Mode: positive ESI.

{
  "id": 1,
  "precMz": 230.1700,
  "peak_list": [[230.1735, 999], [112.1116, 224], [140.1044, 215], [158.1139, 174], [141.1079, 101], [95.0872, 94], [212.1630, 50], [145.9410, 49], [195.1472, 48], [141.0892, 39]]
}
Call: Small ions: 112.1116 C7H14N+, 95.0872 C7H11+. RT 121 s.

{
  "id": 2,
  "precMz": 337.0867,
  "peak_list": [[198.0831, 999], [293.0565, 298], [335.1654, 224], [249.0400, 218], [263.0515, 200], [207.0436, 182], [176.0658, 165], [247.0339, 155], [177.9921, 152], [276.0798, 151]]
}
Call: Candidate ion formulas, none certain: C15H17N2O5S+ (score 0.15, explains 65%). RT 129 s.

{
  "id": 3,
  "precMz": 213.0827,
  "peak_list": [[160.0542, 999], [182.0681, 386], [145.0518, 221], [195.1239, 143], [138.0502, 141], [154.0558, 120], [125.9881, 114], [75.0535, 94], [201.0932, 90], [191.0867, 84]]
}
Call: Precursor loses C2H5NO2 to 138.0502. Small ions: 75.0535 C2H7N2O+. RT 130 s.

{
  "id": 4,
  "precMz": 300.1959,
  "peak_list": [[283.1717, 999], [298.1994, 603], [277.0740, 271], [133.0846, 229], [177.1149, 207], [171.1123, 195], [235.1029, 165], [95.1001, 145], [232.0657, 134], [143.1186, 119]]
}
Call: Precursor loses NH3 to 283.1717. Best ion formula, uncertain: C19H26NO2+. Much of the strong signal is not assigned to this ion. RT 136 s.

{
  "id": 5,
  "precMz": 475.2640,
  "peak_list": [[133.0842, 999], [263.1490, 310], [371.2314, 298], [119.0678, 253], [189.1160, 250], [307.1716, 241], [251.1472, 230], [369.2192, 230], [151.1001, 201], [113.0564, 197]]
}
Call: Unassigned. RT 147 s.

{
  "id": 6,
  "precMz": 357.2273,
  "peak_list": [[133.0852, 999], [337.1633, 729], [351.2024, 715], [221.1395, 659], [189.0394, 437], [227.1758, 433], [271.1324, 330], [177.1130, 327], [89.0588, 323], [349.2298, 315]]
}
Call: Small ions: 89.0588 C4H9O2+. Commonly read as 89.0588 (polyethylene glycol unit), though other structures fit. RT 186 s.

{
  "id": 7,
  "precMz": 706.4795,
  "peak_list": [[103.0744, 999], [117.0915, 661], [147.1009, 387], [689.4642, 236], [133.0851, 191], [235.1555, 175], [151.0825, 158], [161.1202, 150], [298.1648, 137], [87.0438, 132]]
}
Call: Small ions: 87.0438 C4H7O2+. RT 275 s.

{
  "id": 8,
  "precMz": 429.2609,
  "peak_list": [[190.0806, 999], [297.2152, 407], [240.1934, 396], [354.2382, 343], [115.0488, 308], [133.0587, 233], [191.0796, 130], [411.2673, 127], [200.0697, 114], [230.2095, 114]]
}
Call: Precursor loses C5H8O4 to 297.2152. Small ions: 115.0488 C4H7N2O2+. RT 286 s.

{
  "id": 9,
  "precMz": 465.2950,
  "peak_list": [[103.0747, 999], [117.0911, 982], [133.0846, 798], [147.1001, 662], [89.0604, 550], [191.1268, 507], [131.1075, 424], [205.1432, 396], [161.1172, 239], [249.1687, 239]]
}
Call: Small ions: 89.0604 C4H9O2+. Commonly read as 89.0604 (polyethylene glycol unit), though other structures fit. Candidate ion formulas, none certain: C25H41N2O6+ (score 0.14, explains 93%). RT 323 s.

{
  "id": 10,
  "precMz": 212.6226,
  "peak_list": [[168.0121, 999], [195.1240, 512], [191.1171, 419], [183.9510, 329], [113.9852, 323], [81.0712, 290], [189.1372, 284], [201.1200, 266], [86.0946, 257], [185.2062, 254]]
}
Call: Unassigned. RT 368 s.

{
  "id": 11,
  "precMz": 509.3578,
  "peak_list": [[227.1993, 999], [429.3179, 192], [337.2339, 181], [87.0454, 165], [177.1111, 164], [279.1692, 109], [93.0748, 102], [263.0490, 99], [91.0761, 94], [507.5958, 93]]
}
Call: Small ions: 91.0761 C4H11O2+, 87.0454 C4H7O2+. Candidate ion formulas, none certain: C28H49N2O6+ (score 0.12, explains 67%). RT 379 s.

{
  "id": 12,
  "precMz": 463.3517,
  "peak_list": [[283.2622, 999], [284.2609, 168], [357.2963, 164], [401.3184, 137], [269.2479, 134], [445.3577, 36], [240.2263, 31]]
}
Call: Candidate ion formulas, none certain: C27H47N2O4+ (score 0.24, explains 75%). RT 436 s.

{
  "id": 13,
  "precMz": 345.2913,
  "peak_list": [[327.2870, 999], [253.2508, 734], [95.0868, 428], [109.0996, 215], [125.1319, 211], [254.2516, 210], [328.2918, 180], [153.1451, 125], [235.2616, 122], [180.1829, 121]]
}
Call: Small ions: 125.1319 C9H17+, 95.0868 C7H11+. RT 445 s.

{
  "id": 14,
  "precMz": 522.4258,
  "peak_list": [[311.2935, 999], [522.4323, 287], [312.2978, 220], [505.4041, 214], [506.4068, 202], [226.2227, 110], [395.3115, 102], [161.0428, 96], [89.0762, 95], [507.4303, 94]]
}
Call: Candidate ion formulas, none certain: C30H56N3O4+ (score 0.09, explains 67%). RT 492 s.

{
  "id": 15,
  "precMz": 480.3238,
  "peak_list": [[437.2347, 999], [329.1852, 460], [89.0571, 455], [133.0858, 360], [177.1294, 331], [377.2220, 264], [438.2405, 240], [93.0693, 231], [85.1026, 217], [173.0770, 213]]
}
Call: Small ions: 85.1026 C6H13+. RT 530 s.

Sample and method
Sample origin: Homo sapiens
Mass spectrometer: maXis
Study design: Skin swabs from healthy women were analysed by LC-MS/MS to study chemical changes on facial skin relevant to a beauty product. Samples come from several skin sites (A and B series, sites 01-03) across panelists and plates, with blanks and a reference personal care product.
Clinical group: healthy
Method: C18 reverse phase, ESI positive, maXis
Extract: ethanol-water 1:1
Material: facial skin swab
Title: Shiseido skin samples
